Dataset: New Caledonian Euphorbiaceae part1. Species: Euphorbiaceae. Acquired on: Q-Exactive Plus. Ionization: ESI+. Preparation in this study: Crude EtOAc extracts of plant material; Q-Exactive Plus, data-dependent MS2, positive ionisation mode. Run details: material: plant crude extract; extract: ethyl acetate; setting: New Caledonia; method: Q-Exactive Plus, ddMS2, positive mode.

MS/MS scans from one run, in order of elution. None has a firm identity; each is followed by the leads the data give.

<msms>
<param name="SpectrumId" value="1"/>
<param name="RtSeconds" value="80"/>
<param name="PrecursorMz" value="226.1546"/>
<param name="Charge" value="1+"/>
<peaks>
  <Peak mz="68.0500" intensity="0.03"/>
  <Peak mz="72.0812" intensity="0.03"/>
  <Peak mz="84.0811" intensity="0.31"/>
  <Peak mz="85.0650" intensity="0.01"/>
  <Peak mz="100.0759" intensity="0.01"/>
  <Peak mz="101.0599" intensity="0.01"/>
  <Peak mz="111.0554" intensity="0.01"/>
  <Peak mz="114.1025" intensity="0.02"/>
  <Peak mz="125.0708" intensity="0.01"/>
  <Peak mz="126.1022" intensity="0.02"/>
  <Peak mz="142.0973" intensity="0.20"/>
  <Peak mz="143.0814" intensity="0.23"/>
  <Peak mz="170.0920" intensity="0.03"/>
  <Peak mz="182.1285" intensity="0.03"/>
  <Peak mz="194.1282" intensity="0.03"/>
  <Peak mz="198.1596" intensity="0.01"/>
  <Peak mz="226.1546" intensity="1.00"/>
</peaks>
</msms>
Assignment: Low-mass fragments fit 170.0920 C7H12N3O2+, 143.0814 C6H11N2O2+, 142.0973 C6H12N3O+, 84.0811 C5H10N+, 72.0812 C4H10N+, 68.0500 C4H6N+. Possible markers: 84.0811 (lysine or pipecolate immonium).

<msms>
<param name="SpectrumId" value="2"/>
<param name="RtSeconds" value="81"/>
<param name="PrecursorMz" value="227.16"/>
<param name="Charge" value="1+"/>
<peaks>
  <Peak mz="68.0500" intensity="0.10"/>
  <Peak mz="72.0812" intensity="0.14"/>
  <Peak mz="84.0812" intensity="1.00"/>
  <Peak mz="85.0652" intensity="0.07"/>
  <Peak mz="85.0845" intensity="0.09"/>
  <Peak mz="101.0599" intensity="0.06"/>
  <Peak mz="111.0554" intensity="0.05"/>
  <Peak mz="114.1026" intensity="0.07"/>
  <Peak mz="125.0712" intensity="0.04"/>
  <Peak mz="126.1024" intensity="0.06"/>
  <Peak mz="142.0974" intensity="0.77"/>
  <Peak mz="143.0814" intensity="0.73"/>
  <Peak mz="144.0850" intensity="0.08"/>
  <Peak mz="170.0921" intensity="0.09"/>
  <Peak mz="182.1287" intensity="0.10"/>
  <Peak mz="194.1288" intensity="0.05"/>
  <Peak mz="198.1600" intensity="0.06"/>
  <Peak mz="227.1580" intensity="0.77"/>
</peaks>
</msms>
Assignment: Low-mass fragments fit 142.0974 C6H12N3O+, 114.1026 C5H12N3+, 84.0812 C5H10N+, 72.0812 C4H10N+, 68.0500 C4H6N+. Possible markers: 84.0812 (lysine or pipecolate immonium).

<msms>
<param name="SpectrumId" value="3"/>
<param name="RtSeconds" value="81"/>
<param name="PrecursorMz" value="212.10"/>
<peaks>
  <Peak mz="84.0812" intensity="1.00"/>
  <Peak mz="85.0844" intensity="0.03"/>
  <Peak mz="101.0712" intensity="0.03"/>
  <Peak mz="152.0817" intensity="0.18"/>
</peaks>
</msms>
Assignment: Low-mass fragments fit 84.0812 C5H10N+. Possible markers: 84.0812 (lysine or pipecolate immonium).

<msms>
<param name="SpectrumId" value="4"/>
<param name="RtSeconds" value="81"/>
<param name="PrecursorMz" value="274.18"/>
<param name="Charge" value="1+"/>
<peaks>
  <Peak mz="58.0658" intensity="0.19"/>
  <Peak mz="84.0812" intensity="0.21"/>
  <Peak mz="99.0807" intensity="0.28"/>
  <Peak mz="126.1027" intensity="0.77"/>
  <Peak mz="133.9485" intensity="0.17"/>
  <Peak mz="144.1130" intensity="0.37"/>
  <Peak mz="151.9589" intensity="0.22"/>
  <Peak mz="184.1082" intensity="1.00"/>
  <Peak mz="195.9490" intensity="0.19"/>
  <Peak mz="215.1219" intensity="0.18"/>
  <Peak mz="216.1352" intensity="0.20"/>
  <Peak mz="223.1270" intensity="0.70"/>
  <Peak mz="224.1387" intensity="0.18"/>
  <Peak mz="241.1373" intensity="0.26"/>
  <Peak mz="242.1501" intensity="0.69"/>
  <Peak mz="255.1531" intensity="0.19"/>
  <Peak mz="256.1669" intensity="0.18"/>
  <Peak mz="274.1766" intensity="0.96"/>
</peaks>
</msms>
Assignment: Low-mass fragments fit 99.0807 C6H11O+, 84.0812 C5H10N+, 58.0658 C3H8N+. Possible markers: 84.0812 (lysine or pipecolate immonium).

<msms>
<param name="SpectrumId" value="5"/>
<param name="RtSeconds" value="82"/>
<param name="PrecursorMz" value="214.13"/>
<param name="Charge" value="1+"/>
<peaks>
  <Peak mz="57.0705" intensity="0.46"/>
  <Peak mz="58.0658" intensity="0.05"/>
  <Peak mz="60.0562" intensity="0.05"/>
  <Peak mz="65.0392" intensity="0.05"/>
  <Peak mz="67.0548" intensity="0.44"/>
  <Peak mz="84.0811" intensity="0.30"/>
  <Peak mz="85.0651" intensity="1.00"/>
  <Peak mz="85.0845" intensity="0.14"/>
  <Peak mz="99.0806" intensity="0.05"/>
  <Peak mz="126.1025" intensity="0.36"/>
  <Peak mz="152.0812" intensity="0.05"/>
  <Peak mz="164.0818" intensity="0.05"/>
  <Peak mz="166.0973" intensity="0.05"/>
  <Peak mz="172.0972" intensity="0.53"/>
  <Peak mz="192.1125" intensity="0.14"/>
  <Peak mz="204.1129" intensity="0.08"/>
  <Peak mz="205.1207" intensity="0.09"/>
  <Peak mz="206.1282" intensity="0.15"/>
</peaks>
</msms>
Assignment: Low-mass fragments fit 172.0972 C8H14NO3+, 166.0973 C8H12N3O+, 84.0811 C5H10N+, 67.0548 C5H7+. Possible markers: 84.0811 (lysine or pipecolate immonium).

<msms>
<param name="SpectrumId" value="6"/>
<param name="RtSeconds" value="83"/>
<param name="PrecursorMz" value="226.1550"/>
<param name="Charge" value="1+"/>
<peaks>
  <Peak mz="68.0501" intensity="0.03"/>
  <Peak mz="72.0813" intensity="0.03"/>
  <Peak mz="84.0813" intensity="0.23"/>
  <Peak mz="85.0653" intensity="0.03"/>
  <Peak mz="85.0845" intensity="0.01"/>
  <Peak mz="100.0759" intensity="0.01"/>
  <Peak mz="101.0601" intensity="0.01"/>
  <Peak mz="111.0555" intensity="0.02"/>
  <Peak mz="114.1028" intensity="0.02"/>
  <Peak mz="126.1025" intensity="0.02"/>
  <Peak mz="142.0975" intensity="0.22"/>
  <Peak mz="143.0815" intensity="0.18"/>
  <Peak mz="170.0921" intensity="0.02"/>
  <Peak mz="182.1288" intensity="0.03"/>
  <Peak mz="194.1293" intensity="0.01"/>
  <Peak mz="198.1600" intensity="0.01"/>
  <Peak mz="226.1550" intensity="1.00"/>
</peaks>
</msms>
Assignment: Low-mass fragments fit 170.0921 C7H12N3O2+, 143.0815 C6H11N2O2+, 142.0975 C6H12N3O+, 114.1028 C5H12N3+, 111.0555 C5H7N2O+, 85.0653 C5H9O+, 84.0813 C5H10N+, 72.0813 C4H10N+, 68.0501 C4H6N+. Possible markers: 84.0813 (lysine or pipecolate immonium).

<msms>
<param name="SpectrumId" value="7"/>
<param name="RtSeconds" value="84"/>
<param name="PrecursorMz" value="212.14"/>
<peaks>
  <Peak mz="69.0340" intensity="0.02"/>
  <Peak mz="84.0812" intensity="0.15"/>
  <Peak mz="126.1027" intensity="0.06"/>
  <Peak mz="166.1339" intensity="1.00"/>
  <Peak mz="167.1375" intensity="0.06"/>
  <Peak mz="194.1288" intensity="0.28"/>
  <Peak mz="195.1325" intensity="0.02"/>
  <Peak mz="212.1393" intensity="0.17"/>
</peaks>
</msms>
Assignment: Low-mass fragments fit 166.1339 C9H16N3+, 84.0812 C5H10N+. Possible markers: 84.0812 (lysine or pipecolate immonium).

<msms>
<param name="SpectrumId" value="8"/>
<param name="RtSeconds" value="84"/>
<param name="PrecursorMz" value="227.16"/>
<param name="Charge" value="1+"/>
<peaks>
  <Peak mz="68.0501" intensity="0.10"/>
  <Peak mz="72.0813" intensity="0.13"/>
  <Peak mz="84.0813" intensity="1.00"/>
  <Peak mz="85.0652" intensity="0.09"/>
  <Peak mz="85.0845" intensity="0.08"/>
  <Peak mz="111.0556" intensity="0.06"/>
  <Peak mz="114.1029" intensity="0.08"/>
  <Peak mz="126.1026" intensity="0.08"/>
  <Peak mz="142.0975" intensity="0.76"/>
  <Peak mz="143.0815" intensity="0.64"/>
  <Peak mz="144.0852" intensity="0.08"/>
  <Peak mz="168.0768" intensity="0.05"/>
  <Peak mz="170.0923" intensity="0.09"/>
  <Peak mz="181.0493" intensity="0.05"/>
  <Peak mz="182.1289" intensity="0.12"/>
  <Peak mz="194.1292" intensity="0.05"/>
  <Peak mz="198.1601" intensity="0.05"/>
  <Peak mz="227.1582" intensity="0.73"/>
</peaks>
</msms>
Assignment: Low-mass fragments fit 142.0975 C6H12N3O+, 114.1029 C5H12N3+, 84.0813 C5H10N+, 72.0813 C4H10N+, 68.0501 C4H6N+. Possible markers: 84.0813 (lysine or pipecolate immonium).
